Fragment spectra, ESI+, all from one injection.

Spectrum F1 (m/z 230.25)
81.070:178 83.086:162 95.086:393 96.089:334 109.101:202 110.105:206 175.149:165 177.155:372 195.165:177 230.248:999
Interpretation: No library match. Formula: undetermined. Observed at 9.3 min.

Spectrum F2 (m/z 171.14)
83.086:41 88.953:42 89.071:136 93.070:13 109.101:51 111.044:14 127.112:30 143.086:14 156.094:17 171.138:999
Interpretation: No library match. Formula: undetermined. Fragments with one fitting formula: 127.112 C8H15O+, 109.101 C8H13+, 83.086 C6H11+. Observed at 9.0 min.

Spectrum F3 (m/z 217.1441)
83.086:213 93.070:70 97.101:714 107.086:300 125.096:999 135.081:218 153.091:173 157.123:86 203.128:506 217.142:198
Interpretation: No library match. Formula: undetermined. Fragments with one fitting formula: 157.123 C9H17O2+, 125.096 C8H13O+, 97.101 C7H13+, 83.086 C6H11+. Observed at 9.3 min.

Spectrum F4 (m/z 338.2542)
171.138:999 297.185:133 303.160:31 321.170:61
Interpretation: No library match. Formula: undetermined. Observed at 9.1 min.

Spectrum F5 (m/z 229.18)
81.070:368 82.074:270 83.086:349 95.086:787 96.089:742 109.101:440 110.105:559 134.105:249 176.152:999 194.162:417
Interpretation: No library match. Formula: undetermined. Fragments with one fitting formula: 109.101 C8H13+, 95.086 C7H11+, 83.086 C6H11+, 81.070 C6H9+. Observed at 9.3 min.

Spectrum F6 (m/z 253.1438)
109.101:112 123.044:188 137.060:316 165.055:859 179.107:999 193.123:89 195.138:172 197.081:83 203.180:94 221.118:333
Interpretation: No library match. Formula: undetermined. Fragments with one fitting formula: 123.044 C7H7O2+, 109.101 C8H13+. Observed at 9.6 min.

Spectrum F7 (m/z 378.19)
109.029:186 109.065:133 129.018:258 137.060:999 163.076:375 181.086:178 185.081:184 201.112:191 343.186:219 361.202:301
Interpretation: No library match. Formula: undetermined. Fragments with one fitting formula: 109.065 C7H9O+, 109.029 C6H5O2+. Observed at 9.2 min.

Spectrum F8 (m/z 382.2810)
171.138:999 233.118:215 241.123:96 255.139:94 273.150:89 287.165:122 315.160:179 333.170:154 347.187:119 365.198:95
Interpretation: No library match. Formula: undetermined. Fragments with one fitting formula: 171.138 C10H19O2+. Observed at 9.2 min.

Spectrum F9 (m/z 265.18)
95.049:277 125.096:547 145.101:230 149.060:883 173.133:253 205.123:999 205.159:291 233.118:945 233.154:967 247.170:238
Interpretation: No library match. Formula: undetermined. Fragments with one fitting formula: 173.133 C13H17+, 145.101 C11H13+, 125.096 C8H13O+, 95.049 C6H7O+. Observed at 9.7 min.

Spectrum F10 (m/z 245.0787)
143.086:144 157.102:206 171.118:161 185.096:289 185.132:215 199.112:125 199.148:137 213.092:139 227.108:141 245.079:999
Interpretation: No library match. Formula: undetermined. Fragments with one fitting formula: 143.086 C11H11+. Observed at 9.0 min.

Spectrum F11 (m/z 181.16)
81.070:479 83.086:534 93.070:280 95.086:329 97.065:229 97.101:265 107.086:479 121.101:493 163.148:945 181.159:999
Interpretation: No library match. Formula: undetermined. Fragments with one fitting formula: 163.148 C12H19+, 121.101 C9H13+, 107.086 C8H11+, 97.101 C7H13+, 97.065 C6H9O+, 95.086 C7H11+, 93.070 C7H9+, 83.086 C6H11+, 81.070 C6H9+. Observed at 9.1 min.

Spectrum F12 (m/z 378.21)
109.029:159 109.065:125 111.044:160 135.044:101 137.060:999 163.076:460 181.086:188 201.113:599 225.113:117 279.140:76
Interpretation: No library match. Formula: undetermined. Fragments with one fitting formula: 111.044 C6H7O2+, 109.065 C7H9O+, 109.029 C6H5O2+. Observed at 9.2 min.

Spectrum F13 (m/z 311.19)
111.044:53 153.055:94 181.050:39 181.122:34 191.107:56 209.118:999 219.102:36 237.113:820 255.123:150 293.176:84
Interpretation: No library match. Formula: undetermined. Fragments with one fitting formula: 111.044 C6H7O2+. Observed at 9.3 min.

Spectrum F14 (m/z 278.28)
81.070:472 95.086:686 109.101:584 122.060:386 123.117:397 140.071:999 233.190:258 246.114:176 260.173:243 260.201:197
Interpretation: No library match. Formula: undetermined. Observed at 8.8 min.

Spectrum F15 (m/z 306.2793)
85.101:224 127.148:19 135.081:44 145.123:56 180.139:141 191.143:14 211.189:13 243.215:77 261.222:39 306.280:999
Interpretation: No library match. Formula: undetermined. Fragments with one fitting formula: 135.081 C9H11O+, 127.148 C9H19+, 85.101 C6H13+. Observed at 9.3 min.

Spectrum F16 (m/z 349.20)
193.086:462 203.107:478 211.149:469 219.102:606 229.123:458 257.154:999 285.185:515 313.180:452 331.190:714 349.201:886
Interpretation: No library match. Formula: undetermined. Observed at 8.9 min.

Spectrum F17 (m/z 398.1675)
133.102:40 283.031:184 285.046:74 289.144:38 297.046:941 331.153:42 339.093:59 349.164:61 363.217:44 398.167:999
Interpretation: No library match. Formula: undetermined. Observed at 9.4 min.

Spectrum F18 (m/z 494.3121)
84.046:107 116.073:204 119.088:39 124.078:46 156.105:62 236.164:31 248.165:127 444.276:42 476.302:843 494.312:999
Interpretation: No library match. Formula: undetermined. Observed at 9.2 min.

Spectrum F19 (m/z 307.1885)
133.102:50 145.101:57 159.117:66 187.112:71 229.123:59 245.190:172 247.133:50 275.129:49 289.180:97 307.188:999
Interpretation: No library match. Formula: undetermined. Observed at 8.9 min.

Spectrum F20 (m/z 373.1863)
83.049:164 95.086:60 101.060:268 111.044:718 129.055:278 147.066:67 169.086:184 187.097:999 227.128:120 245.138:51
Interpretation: The ion at 187.097 would be the monomer if this is a proton-bound dimer. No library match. Formula: undetermined. Fragments with one fitting formula: 129.055 C6H9O3+, 111.044 C6H7O2+, 101.060 C5H9O2+, 95.086 C7H11+, 83.049 C5H7O+. Observed at 9.0 min.

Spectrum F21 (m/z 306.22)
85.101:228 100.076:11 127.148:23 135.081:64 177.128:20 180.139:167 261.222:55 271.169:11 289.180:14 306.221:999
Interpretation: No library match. Formula: undetermined. Fragments with one fitting formula: 127.148 C9H19+, 85.101 C6H13+. Observed at 9.4 min.

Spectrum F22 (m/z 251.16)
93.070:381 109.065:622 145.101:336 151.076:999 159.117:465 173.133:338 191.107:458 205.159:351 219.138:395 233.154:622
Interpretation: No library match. Formula: undetermined. Fragments with one fitting formula: 173.133 C13H17+, 159.117 C12H15+. Observed at 9.0 min.

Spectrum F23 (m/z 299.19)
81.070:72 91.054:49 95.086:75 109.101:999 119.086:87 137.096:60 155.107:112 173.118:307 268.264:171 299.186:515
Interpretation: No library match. Formula: undetermined. Fragments with one fitting formula: 137.096 C9H13O+, 119.086 C9H11+, 109.101 C8H13+, 95.086 C7H11+, 81.070 C6H9+. Observed at 9.6 min.

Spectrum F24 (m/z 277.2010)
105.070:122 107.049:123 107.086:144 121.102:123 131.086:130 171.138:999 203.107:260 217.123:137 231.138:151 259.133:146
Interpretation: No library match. Formula: undetermined. Fragments with one fitting formula: 171.138 C10H19O2+. Observed at 9.1 min.

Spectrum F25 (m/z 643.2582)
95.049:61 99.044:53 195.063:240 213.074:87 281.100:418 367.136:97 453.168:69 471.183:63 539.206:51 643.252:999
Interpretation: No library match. Formula: undetermined. Fragments with one fitting formula: 99.044 C5H7O2+, 95.049 C6H7O+. Observed at 8.8 min.

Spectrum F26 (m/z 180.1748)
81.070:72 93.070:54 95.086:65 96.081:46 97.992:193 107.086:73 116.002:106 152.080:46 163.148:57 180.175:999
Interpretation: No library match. Formula: undetermined. Fragments with one fitting formula: 163.148 C12H19+, 107.086 C8H11+, 96.081 C6H10N+, 95.086 C7H11+, 93.070 C7H9+, 81.070 C6H9+. Observed at 9.1 min.

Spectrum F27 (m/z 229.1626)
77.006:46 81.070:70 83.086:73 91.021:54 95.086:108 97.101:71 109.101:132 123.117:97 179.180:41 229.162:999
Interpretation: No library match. Formula: undetermined. Fragments with one fitting formula: 123.117 C9H15+, 109.101 C8H13+, 97.101 C7H13+, 95.086 C7H11+, 83.086 C6H11+, 81.070 C6H9+. Observed at 8.9 min.

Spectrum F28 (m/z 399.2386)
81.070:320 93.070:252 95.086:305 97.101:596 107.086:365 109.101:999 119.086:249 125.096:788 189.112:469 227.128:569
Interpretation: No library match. Formula: undetermined. Fragments with one fitting formula: 125.096 C8H13O+, 119.086 C9H11+, 109.101 C8H13+, 107.086 C8H11+, 97.101 C7H13+, 95.086 C7H11+, 93.070 C7H9+, 81.070 C6H9+. Observed at 9.5 min.

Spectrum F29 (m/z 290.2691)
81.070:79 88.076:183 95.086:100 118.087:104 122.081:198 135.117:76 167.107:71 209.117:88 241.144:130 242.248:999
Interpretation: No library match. Formula: undetermined. Fragments with one fitting formula: 122.081 C4H12NO3+, 118.087 C5H12NO2+, 88.076 C4H10NO+, 81.070 C6H9+. Observed at 8.8 min.

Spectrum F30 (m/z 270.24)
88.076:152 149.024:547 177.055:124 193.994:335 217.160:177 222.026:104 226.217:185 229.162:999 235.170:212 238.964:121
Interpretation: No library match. Formula: undetermined. Observed at 8.9 min.

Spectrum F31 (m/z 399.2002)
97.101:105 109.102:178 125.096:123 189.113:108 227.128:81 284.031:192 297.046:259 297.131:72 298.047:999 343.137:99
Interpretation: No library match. Formula: undetermined. Fragments with one fitting formula: 125.096 C8H13O+, 109.102 C8H13+, 97.101 C7H13+. Observed at 9.4 min.

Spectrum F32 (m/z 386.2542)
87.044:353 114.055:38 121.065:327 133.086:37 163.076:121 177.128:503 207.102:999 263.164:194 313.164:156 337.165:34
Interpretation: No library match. Formula: undetermined. Fragments with one fitting formula: 121.065 C8H9O+, 87.044 C4H7O2+. Observed at 8.8 min.

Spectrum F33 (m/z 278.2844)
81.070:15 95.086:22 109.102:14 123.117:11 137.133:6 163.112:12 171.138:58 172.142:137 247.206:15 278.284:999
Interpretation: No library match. Formula: undetermined. Fragments with one fitting formula: 123.117 C9H15+, 109.102 C8H13+, 95.086 C7H11+, 81.070 C6H9+. Observed at 9.0 min.

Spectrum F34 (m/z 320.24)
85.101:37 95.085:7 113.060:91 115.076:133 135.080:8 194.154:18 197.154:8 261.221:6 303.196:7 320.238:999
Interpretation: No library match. Formula: undetermined. Fragments with one fitting formula: 115.076 C6H11O2+, 113.060 C6H9O2+, 95.085 C7H11+, 85.101 C6H13+. Observed at 9.5 min.

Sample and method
Source given for the study: environmental samples
Instrument: Q Exactive
Preparation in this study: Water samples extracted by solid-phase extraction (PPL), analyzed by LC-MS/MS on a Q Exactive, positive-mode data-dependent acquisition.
This injection: extract: solid-phase extraction (PPL); setting: coral reef, Moorea; material: reef seawater dissolved organic matter (PPL extract)
Project: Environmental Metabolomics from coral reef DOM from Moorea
